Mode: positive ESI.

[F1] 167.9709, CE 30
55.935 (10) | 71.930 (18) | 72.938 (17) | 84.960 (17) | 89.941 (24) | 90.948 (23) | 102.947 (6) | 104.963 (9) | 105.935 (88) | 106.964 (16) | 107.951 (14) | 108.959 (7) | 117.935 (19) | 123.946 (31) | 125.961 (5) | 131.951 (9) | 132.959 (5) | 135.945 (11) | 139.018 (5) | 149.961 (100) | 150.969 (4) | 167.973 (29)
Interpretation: Likely inorganic or metal-containing ion. Observed at 49 s.

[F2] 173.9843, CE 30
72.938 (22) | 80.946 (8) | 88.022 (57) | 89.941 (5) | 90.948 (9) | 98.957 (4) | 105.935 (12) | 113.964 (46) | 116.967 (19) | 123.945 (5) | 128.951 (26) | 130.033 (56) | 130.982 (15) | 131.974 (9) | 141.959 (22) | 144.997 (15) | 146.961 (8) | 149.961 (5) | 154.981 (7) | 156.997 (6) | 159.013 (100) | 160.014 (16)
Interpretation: Likely inorganic or metal-containing ion. Observed at 40 s.

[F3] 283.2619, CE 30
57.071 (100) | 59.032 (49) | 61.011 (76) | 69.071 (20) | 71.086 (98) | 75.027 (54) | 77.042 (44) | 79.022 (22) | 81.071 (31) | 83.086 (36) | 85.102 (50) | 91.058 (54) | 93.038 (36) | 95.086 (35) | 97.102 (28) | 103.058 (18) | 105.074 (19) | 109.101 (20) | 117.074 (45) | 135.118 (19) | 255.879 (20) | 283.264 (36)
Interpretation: The ion is C18H35O2+. Observed at 48 s.

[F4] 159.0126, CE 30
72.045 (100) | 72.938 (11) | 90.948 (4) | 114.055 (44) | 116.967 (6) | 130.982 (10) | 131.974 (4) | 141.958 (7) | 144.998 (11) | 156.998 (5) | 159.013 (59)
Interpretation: Likely inorganic or metal-containing ion. This scan alone may not settle the call. Observed at 40 s.

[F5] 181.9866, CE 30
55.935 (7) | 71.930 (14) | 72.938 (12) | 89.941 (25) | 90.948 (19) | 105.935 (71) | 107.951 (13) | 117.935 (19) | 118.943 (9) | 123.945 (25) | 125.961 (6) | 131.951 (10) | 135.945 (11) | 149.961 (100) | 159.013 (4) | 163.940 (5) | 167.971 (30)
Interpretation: Likely inorganic or metal-containing ion. Observed at 48 s.

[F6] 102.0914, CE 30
55.055 (27) C4H7+ (CH5NO lost) | 56.050 (14) C3H6N+ (C2H6O lost) | 57.071 (18) C4H9+ (CH3NO lost) | 58.066 (57) C3H8N+ (C2H4O lost) | 59.050 (9) C3H7O+ (C2H5N lost) | 60.045 (26) C2H6NO+ (C3H6 lost) | 72.045 (23) C3H6NO+ (C2H6 lost) | 74.097 (75) C4H12N+ (CO lost) | 83.050 (9) | 84.961 (100) | 87.068 (51)
Interpretation: Ion formula probably C5H12NO+. Observed at 50 s.

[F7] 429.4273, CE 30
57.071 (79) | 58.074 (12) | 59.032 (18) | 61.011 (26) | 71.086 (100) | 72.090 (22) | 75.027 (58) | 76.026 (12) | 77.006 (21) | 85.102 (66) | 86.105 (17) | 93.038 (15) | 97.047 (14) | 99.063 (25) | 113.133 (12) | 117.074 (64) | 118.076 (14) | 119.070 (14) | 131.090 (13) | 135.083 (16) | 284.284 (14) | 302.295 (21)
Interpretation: Fragments with one fitting formula: 119.070 C5H11O3+, 113.133 C8H17+, 85.102 C6H13+, 71.086 C5H11+. Observed at 44 s.

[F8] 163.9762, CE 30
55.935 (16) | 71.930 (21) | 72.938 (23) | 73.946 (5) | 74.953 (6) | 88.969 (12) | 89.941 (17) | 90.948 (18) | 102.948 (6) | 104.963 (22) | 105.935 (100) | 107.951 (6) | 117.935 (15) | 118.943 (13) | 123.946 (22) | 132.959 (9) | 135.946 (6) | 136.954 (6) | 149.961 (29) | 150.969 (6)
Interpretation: Likely inorganic or metal-containing ion. Observed at 43 s.

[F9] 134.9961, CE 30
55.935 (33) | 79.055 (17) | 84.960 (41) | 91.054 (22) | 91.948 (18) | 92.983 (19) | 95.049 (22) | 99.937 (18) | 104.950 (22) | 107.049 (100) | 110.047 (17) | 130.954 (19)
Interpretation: Likely inorganic or metal-containing ion. This scan alone may not settle the call. Observed at 51 s.

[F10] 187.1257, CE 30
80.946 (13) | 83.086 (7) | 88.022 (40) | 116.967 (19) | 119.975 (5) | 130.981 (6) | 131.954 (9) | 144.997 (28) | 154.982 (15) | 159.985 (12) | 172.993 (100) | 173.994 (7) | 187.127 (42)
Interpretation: C9H19N2S+; most likely C9H18N2S as [M+H]+. No structure assigned. Some main peaks are unassigned, so the spectrum may be mixed. The spectrum may be mixed. Observed at 52 s.

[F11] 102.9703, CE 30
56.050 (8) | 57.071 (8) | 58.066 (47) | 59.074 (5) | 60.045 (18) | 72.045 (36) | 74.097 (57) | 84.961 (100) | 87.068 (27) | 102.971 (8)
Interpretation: Precursor loses H2O to 84.961. Observed at 51 s.

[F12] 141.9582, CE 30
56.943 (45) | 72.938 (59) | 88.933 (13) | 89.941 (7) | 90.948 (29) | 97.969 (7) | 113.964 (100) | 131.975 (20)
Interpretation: Likely inorganic or metal-containing ion. Observed at 40 s.

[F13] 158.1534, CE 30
72.045 (100) C3H6NO+ (C6H14 lost) | 84.960 (4) | 95.086 (4) C7H11+ (C2H9NO lost) | 102.091 (8) C5H12NO+ (C4H8 lost) | 111.969 (6) | 112.967 (5) | 114.055 (50) | 116.967 (7) | 130.981 (17) | 141.001 (5) | 144.997 (15) | 158.153 (48) C9H20NO+ (precursor)
Interpretation: C9H20NO+; most likely C9H19NO as [M+H]+. No structure assigned. Observed at 41 s.

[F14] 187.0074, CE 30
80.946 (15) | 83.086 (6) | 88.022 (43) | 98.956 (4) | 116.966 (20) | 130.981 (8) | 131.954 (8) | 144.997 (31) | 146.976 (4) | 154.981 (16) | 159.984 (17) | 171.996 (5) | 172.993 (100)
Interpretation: Precursor loses CH4O to 154.981, C2H2O to 144.997. Observed at 47 s.

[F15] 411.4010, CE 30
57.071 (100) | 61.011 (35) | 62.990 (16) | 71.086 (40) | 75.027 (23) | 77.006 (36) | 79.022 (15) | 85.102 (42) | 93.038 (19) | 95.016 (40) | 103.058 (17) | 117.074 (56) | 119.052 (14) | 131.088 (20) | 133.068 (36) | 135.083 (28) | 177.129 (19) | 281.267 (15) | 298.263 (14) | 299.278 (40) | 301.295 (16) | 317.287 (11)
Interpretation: Fragments with one fitting formula: 71.086 C5H11+, 57.071 C4H9+. Observed at 45 s.

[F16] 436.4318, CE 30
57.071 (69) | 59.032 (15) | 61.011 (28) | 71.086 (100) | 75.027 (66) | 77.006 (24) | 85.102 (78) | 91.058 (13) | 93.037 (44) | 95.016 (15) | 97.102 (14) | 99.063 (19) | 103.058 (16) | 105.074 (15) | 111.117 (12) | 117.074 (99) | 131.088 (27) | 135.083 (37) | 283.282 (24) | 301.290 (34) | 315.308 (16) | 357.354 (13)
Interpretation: Fragments with one fitting formula: 97.102 C7H13+, 85.102 C6H13+. Observed at 45 s.

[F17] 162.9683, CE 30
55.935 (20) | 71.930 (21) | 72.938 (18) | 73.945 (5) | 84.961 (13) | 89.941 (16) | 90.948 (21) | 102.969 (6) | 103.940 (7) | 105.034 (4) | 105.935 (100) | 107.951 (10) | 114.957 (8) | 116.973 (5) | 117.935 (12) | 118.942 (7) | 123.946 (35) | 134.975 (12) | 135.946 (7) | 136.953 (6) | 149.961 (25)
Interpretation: Likely inorganic or metal-containing ion. Observed at 44 s.

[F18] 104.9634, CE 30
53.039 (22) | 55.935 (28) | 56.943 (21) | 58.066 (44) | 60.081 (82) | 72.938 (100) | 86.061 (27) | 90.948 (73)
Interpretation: Probably not a sample metabolite as such: iron adduct ion, FeCH5O2+. Observed at 46 s.

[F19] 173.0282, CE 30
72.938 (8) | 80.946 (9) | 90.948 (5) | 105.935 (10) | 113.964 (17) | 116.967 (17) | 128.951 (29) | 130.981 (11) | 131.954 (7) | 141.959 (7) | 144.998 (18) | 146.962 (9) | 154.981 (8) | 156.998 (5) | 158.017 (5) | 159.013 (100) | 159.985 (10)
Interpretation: Likely inorganic or metal-containing ion. Observed at 39 s.

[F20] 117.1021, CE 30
55.946 (5) | 58.066 (4) C3H8N+ (C2H5NO lost) | 70.066 (12) C4H8N+ (CH5NO lost) | 72.045 (100) C3H6NO+ (C2H7N lost) | 84.045 (5) | 84.961 (30) | 88.076 (23) C4H10NO+ (CH3N lost) | 102.971 (4) | 117.103 (5) C5H13N2O+ (precursor)
Interpretation: C5H13N2O+; most likely C5H12N2O as [M+H]+. No structure assigned. Observed at 51 s.
Possible structures for C5H12N2O [M+H]+ (probability): Tetramethylurea, CN(C)C(=O)N(C)C 0.33; 3-amino-N,N-dimethylpropanamide, CN(C)C(=O)CCN 0.03; none of these 0.64

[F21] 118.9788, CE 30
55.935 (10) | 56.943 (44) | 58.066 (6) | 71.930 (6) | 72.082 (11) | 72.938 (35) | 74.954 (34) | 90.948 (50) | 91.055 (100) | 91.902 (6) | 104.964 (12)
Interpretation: Likely inorganic or metal-containing ion. Observed at 39 s.

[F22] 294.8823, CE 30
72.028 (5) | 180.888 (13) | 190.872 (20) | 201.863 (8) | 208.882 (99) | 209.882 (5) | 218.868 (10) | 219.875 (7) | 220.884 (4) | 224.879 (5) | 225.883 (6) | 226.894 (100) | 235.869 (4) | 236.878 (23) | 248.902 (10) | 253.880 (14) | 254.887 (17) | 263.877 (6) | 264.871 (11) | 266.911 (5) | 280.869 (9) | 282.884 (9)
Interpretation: Likely inorganic or metal-containing ion. Observed at 46 s.

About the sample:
Sample origin: Homo sapiens
MS platform: Agilent 6545 QTOF
Extract: 80% methanol
Material: breast cancer cells
Genotype: control (empty vector)
Strain: MDA-MB-231
Sample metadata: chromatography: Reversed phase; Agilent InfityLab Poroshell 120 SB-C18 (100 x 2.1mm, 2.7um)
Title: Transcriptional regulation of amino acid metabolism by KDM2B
